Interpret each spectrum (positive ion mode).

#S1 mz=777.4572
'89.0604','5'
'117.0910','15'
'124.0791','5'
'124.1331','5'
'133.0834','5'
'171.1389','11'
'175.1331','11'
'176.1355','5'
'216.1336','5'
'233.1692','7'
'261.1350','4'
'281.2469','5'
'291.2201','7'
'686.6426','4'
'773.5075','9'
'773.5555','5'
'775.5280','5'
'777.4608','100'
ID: Tentative composition C37H70NaO15+. This ion alone may not settle the call. Retention 351 s.

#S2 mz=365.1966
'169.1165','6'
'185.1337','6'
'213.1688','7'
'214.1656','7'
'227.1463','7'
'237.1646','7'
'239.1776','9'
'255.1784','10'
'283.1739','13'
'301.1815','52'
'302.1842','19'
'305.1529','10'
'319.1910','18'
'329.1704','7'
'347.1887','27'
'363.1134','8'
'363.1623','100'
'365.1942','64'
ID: The ion is C20H29O6+. Retention 146 s.

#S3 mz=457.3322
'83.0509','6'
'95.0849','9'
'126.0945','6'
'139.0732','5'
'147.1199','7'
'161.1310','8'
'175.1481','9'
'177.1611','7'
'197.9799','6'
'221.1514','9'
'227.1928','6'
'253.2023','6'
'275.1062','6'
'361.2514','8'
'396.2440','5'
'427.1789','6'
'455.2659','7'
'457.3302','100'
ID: Tentative composition C29H45O4+. Retention 356 s.

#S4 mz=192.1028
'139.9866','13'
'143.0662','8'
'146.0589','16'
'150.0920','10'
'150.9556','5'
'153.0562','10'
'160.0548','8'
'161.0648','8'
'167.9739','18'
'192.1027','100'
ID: Tentative composition C11H14NO2+. A better scan would help confirm this. Retention 146 s.

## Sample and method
Organism: Homo sapiens
Instrument: maXis impact HD
Study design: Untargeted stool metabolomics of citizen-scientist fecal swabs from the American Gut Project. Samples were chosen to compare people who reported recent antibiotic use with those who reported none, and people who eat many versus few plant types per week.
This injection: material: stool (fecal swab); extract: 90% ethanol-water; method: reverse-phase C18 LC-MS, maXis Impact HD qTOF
Title: American Gut Phase 1 - Metabolomics
MassIVE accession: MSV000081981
